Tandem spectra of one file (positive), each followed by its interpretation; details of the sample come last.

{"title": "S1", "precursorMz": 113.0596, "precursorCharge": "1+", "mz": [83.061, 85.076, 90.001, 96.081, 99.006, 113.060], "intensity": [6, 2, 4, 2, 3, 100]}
Likely formula C6H8O2 ([M+H]+, ion C6H9O2+). Retention 6.3 min.

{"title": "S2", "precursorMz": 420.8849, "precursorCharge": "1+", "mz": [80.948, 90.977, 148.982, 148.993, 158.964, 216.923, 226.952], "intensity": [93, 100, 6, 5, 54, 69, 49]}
Reads as inorganic or metal-containing ion. (p = 0.80). Retention 6.8 min.

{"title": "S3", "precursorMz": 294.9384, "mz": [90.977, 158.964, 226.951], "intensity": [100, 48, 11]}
Reads as inorganic or metal-containing ion. (p = 0.80). Retention 6.2 min.

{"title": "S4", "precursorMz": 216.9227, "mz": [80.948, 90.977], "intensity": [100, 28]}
Probably not a sample metabolite as such: salt cluster ion, C2H2O4ClNa4+. A better scan would help confirm this. (p = 0.95). Retention 6.2 min.

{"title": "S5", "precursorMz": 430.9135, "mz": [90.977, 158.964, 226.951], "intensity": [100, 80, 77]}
Probably not a sample metabolite as such: salt cluster ion, C6H6O12Na7+. (p = 0.84). Retention 6.2 min.

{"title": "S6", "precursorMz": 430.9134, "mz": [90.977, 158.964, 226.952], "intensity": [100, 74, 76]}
Probably not a sample metabolite as such: salt cluster ion, C6H6O12Na7+. (p = 0.84). Retention 6.5 min.

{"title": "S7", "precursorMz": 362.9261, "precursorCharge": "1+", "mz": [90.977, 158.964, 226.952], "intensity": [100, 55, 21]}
Reads as inorganic or metal-containing ion. (p = 0.80). Retention 6.2 min.

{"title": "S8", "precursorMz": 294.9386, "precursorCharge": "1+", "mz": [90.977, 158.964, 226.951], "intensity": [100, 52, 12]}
Reads as inorganic or metal-containing ion. (p = 0.80). Retention 6.8 min.

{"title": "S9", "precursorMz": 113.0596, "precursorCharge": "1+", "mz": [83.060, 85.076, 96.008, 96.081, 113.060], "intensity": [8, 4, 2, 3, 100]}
Likely formula C6H8O2 ([M+H]+, ion C6H9O2+). Retention 6.2 min.

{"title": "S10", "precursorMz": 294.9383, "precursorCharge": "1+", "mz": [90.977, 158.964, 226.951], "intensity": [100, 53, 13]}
Reads as inorganic or metal-containing ion. (p = 0.80). Retention 6.4 min.

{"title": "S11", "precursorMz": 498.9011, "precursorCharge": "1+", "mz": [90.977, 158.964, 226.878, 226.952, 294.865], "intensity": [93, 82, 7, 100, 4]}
Probably not a sample metabolite as such: salt cluster ion, C7H3O10F6Na6+. (p = 0.96). Retention 6.8 min.

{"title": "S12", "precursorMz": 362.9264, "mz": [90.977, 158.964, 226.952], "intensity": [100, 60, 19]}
Probably not a sample metabolite as such: salt cluster ion, C5H5O10Na6+. (p = 0.94). Retention 6.1 min.

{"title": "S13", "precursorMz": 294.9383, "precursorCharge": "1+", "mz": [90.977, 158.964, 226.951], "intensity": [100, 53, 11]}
Reads as inorganic or metal-containing ion. (p = 0.80). Retention 6.7 min.

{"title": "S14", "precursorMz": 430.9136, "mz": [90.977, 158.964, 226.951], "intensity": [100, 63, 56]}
Probably not a sample metabolite as such: salt cluster ion, C6H6O12Na7+. (p = 0.84). Retention 5.9 min.

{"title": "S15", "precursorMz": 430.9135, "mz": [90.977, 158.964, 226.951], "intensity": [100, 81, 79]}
Probably not a sample metabolite as such: salt cluster ion, C6H6O12Na7+. (p = 0.84). Retention 6.3 min.

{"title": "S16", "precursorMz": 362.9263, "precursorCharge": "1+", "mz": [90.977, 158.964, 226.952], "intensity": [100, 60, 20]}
Reads as inorganic or metal-containing ion. (p = 0.80). Retention 6.0 min.

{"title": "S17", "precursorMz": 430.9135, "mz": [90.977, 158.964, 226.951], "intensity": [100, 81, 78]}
Probably not a sample metabolite as such: salt cluster ion, C6H6O12Na7+. (p = 0.84). Retention 6.4 min.

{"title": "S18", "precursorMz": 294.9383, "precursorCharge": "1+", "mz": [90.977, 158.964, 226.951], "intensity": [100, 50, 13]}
Reads as inorganic or metal-containing ion. (p = 0.80). Retention 6.5 min.

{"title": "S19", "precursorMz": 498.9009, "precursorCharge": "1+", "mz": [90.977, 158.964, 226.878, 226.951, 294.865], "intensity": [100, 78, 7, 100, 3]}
Probably not a sample metabolite as such: salt cluster ion, C7H3O10F6Na6+. (p = 0.96). Retention 6.7 min.

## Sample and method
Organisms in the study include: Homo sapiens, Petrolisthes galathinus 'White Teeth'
Acquired on: Q Exactive
Method: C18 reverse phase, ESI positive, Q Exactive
Extract: methanol-water (1:1)
Project: phase2 1000 teeth
Keywords: Teeth, Stains
Accession: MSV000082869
